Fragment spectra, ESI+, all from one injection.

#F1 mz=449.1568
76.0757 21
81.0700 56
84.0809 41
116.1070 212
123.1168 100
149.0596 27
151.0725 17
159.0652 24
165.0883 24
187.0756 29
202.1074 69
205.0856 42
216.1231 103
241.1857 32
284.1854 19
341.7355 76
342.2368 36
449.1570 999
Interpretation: By mass alone: 159.0652 C7H11O4+, 123.1168 C9H15+, 116.1070 C6H14NO+, 84.0809 C5H10N+, 81.0700 C6H9+, 76.0757 C3H10NO+. Commonly read as 84.0809 (lysine or pipecolate immonium), though other structures fit. Tentative formulas, best first: C22H29N2O4S2+ (81% of fragment height). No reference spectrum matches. Observed at 3.3 min.

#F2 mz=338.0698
59.0601 82
81.0700 79 C6H9+
102.0914 63
116.1070 98
123.1168 112
145.0647 79 C10H9O+
149.0598 196 C9H9O2+
161.0598 145 C10H9O2+
162.0550 68 C9H8NO2+
182.0813 64 C9H12NO3+
183.1015 80
187.0753 77 C12H11O2+
191.0704 133 C11H11O3+
202.1075 97
220.0428 134 C11H10NO2S+
250.0169 999 C11H8NO4S+
251.0202 70
274.0530 80 C14H12NO3S+
Interpretation: Tentative composition C15H16NO6S+. Observed at 3.3 min.

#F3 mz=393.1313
57.0702 22 C4H9+
71.0856 25 C5H11+
81.0699 21 C6H9+
116.1069 13
130.0865 14
135.0439 14 C8H7O2+
149.0234 150 C8H5O3+
149.0596 34 C9H9O2+
150.0268 73
151.0732 19 C7H12NaO2+
165.0889 13 C8H14NaO2+
169.0052 32
187.0757 20 C12H11O2+
202.1085 26
260.1511 20
262.1306 30
299.0355 33
393.1315 999 C21H22NaO6+ (precursor)
Interpretation: Tentative composition C21H22NaO6+. Observed at 3.3 min.

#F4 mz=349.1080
149.0619 56
163.0728 109
165.0909 58
183.1016 217
223.0280 81
261.0916 87 C18H13O2+
275.1067 129 C19H15O2+
285.1107 713
286.1156 60
288.0770 40
289.0857 100 C19H13O3+
289.1087 56
303.1016 460 C20H15O3+
304.1050 57
313.0858 59 C21H13O3+
331.0963 806 C21H15O4+
332.0992 106
349.1075 999 C21H17O5+ (precursor)
Interpretation: Tentative composition C21H17O5+. Observed at 3.3 min.

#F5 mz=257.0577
75.0441 100 C3H7O2+
151.0729 48
157.0649 45 C11H9O+
163.0727 105
165.0884 68
169.0051 174 C8H6ClO2+
179.0259 103 C10H8ClO+
181.0052 93 C9H6ClO2+
183.0208 884 C9H8ClO2+
184.0242 58
185.0597 62 C12H9O2+
186.0675 59
193.0417 51 C11H10ClO+
195.0989 40
221.0364 176 C12H10ClO2+
239.0470 999 C12H12ClO3+
240.0501 72
257.0571 42 C12H14ClO4+ (precursor)
Interpretation: C12H14ClO4+; most likely C12H13ClO4 as [M+H]+. No structure assigned. Observed at 3.2 min.

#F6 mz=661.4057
62.0603 17
81.0699 46 C6H9+
84.0808 125 C5H10N+
102.0914 999 C5H12NO+
103.0947 25
123.1169 156 C9H15+
128.1070 53 C7H14NO+
135.0441 189 C8H7O2+
175.0390 29
184.1698 53 C11H22NO+
278.1388 786 C15H20NO4+
279.1420 62
302.1962 92 C15H28NO5+
304.1544 39
360.2159 16
467.3479 37
478.2440 24
661.4054 643 C36H57N2O9+ (precursor)
Interpretation: Tentative composition C36H57N2O9+. Observed at 3.3 min.

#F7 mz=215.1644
67.0544 147 C5H7+
69.0700 275 C5H9+
81.0699 999 C6H9+
91.0542 189 C7H7+
95.0856 261 C7H11+
99.0805 810 C6H11O+
109.0649 168 C7H9O+
119.0856 190 C9H11+
133.1012 163 C10H13+
161.1325 430 C12H17+
169.0228 259
172.0968 836
173.1003 234
179.1431 498 C12H19O+
185.0177 502
188.0706 531
197.1537 196 C12H21O2+
206.0448 411
Interpretation: C12H23O3+; most likely C12H22O3 as [M+H]+. No structure assigned. Observed at 3.2 min.

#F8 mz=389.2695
67.0544 318 C5H7+
81.0700 591 C6H9+
93.0699 294 C7H9+
95.0492 999 C6H7O+
105.0700 356 C8H9+
107.0856 197 C8H11+
119.0856 283 C9H11+
131.0858 266 C10H11+
133.1013 252 C10H13+
159.1169 977 C12H15+
161.1326 348 C12H17+
175.1119 287 C12H15O+
177.1275 352 C12H17O+
193.1226 253 C12H17O2+
202.1078 203
239.1796 303 C18H23+
257.1902 260 C18H25O+
389.2675 249 C24H37O4+ (precursor)
Interpretation: Tentative composition C24H37O4+. Observed at 3.2 min.

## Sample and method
Organism: Alternaria
MS platform: Q Exactive
Sample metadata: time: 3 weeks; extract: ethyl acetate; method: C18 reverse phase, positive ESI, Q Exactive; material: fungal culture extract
Study: Chemical and Genetic Fungal Diversity
Tags: LCMS, ALTERNARIA
